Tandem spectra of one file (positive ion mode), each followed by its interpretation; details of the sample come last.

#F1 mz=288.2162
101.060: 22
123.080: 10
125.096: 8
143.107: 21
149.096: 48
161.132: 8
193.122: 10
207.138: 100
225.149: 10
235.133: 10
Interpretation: By mass alone: 143.107 C8H15O2+, 101.060 C5H9O2+. No confident formula. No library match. Retention time: 1.8 min.

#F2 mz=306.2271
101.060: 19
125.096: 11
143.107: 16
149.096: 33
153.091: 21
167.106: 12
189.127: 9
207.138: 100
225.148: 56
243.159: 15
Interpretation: By mass alone: 143.107 C8H15O2+, 101.060 C5H9O2+. No confident formula. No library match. Retention time: 2.0 min.

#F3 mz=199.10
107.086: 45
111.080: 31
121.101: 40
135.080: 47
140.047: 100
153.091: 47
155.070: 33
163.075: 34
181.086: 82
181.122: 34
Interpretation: By mass alone: 107.086 C8H11+. No confident formula. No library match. Retention time: 2.0 min.

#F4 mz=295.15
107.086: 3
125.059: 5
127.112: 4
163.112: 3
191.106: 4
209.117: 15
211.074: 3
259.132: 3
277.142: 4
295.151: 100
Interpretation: By mass alone: 127.112 C8H15O+, 125.059 C7H9O2+, 107.086 C8H11+. No confident formula. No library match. Retention time: 2.2 min.

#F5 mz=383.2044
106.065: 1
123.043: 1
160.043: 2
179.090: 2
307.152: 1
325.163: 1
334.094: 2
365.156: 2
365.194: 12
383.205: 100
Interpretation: By mass alone: 106.065 C7H8N+. No confident formula. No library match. Retention time: 2.2 min.

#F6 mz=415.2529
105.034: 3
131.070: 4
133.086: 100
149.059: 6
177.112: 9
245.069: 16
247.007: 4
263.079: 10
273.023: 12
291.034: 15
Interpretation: By mass alone: 133.086 C6H13O3+. No confident formula. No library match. Retention time: 2.3 min.

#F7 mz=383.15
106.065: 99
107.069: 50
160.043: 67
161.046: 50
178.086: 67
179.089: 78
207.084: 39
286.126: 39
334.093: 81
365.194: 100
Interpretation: By mass alone: 106.065 C7H8N+. No confident formula. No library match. Retention time: 2.3 min.

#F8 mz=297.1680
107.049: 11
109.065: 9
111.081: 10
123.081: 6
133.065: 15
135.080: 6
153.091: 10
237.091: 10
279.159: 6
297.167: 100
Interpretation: By mass alone: 123.081 C8H11O+, 111.081 C7H11O+, 109.065 C7H9O+, 107.049 C7H7O+. No confident formula. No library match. Retention time: 2.4 min.

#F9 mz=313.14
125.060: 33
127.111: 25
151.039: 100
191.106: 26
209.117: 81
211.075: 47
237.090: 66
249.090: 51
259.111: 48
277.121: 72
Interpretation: By mass alone: 125.060 C7H9O2+. No confident formula. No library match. Retention time: 2.4 min.

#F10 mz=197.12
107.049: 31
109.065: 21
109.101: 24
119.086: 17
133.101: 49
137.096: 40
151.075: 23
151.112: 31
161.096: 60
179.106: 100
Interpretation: No confident formula. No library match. Retention time: 2.4 min.

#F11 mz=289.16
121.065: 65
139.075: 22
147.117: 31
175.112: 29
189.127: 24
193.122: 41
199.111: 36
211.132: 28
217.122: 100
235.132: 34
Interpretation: By mass alone: 147.117 C11H15+. No confident formula. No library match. Retention time: 2.6 min.

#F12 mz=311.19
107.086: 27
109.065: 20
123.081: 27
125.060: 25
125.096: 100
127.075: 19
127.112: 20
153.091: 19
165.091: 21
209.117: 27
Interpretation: By mass alone: 127.112 C8H15O+, 125.096 C8H13O+, 123.081 C8H11O+, 109.065 C7H9O+, 107.086 C8H11+. No confident formula. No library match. Retention time: 2.6 min.

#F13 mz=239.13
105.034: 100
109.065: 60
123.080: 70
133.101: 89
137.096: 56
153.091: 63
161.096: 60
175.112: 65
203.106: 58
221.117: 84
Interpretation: By mass alone: 133.101 C10H13+. No confident formula. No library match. Retention time: 2.6 min.

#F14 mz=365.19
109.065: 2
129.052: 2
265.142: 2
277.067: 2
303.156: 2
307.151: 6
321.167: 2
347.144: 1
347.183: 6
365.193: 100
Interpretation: By mass alone: 109.065 C7H9O+. No confident formula. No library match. Retention time: 2.6 min.

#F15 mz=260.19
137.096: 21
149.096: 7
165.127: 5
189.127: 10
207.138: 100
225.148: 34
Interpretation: No confident formula. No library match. Retention time: 2.7 min.

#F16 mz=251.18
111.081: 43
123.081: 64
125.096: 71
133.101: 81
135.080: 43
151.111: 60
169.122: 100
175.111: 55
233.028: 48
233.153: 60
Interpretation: By mass alone: 133.101 C10H13+. No confident formula. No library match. Retention time: 2.7 min.

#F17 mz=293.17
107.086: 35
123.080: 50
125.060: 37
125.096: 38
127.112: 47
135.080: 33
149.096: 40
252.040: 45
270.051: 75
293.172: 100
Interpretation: By mass alone: 127.112 C8H15O+, 125.096 C8H13O+, 123.080 C8H11O+, 107.086 C8H11+. No confident formula. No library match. Retention time: 2.7 min.

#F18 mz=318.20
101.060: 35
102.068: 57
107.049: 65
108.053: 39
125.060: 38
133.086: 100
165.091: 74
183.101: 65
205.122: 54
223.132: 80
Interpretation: By mass alone: 133.086 C6H13O3+, 107.049 C7H7O+, 101.060 C5H9O2+. No confident formula. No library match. Retention time: 2.8 min.

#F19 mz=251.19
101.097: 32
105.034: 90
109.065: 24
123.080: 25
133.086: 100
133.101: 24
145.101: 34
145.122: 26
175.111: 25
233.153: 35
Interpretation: By mass alone: 101.097 C6H13O+. No confident formula. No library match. Retention time: 2.8 min.

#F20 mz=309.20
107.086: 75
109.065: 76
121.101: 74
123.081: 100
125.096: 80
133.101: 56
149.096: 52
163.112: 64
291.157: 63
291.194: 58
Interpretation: By mass alone: 163.112 C11H15O+, 149.096 C10H13O+, 133.101 C10H13+, 125.096 C8H13O+, 123.081 C8H11O+, 109.065 C7H9O+, 107.086 C8H11+. No confident formula. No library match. Retention time: 2.9 min.

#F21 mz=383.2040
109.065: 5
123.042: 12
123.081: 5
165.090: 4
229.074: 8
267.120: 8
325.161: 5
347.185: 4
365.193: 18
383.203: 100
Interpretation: By mass alone: 123.081 C8H11O+, 109.065 C7H9O+. No confident formula. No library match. Retention time: 2.9 min.

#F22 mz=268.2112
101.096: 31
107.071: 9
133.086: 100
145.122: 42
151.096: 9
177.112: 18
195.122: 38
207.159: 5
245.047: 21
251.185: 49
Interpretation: By mass alone: 107.071 C4H11O3+. No confident formula. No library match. Retention time: 2.9 min.

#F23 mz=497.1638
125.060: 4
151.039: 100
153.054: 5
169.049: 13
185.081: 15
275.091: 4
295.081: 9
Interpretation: No confident formula. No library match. Retention time: 3.0 min.

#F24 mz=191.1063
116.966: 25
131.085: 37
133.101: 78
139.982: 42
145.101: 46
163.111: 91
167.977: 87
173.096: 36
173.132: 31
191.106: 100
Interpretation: By mass alone: 163.111 C11H15O+, 145.101 C11H13+, 133.101 C10H13+, 131.085 C10H11+. No confident formula. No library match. Retention time: 3.0 min.

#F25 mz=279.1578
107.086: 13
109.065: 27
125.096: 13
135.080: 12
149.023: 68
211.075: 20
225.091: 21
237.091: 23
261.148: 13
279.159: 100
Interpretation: By mass alone: 135.080 C9H11O+, 125.096 C8H13O+, 109.065 C7H9O+, 107.086 C8H11+. No confident formula. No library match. Retention time: 3.0 min.

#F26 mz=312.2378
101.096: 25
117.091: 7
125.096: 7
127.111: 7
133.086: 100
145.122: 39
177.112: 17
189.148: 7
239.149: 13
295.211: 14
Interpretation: By mass alone: 101.096 C6H13O+. No confident formula. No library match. Retention time: 3.1 min.

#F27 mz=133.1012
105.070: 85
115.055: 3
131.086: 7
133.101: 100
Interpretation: By mass alone: 131.086 C10H11+, 105.070 C8H9+. No confident formula. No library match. Retention time: 3.1 min.

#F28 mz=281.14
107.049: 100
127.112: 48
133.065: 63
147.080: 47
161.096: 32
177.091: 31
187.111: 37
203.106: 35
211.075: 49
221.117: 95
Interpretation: By mass alone: 127.112 C8H15O+, 107.049 C7H7O+. No confident formula. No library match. Retention time: 3.2 min.

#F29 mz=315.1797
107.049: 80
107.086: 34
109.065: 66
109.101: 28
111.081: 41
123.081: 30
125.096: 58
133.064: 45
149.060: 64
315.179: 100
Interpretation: By mass alone: 125.096 C8H13O+, 123.081 C8H11O+, 111.081 C7H11O+, 109.101 C8H13+, 109.065 C7H9O+, 107.086 C8H11+, 107.049 C7H7O+. No confident formula. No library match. Retention time: 3.2 min.

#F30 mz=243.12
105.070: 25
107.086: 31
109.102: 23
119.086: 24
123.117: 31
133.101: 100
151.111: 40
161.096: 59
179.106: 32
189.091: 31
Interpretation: By mass alone: 133.101 C10H13+, 119.086 C9H11+, 107.086 C8H11+, 105.070 C8H9+. No confident formula. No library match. Retention time: 3.2 min.

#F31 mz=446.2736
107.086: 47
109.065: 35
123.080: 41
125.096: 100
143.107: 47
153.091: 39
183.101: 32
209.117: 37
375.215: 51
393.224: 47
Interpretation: By mass alone: 143.107 C8H15O2+, 125.096 C8H13O+, 123.080 C8H11O+, 109.065 C7H9O+, 107.086 C8H11+. No confident formula. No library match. Retention time: 3.2 min.

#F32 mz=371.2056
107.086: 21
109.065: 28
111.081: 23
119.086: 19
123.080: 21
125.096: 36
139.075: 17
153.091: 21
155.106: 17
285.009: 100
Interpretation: By mass alone: 125.096 C8H13O+, 123.080 C8H11O+, 119.086 C9H11+, 111.081 C7H11O+, 109.065 C7H9O+, 107.086 C8H11+. No confident formula. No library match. Retention time: 3.2 min.

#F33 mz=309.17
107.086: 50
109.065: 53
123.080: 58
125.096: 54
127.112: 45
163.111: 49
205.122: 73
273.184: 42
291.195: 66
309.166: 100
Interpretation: By mass alone: 127.112 C8H15O+, 125.096 C8H13O+, 123.080 C8H11O+, 109.065 C7H9O+, 107.086 C8H11+. No confident formula. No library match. Retention time: 3.2 min.

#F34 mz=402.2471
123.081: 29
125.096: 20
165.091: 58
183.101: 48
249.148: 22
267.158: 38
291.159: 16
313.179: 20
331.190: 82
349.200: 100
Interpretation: By mass alone: 125.096 C8H13O+, 123.081 C8H11O+. No confident formula. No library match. Retention time: 3.3 min.

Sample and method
Organisms in the study include: Homo sapiens, Felis catus
MS platform: qExactive
Study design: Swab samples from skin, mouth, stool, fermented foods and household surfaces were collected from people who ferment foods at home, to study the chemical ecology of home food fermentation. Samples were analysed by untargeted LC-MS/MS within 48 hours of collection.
Sample metadata: extract: 70% methanol swab extract; method: C18 reversed phase, positive mode, QExactive, data-dependent MS/MS
Data set: Fermentation Festival Samples GNPS
Accession: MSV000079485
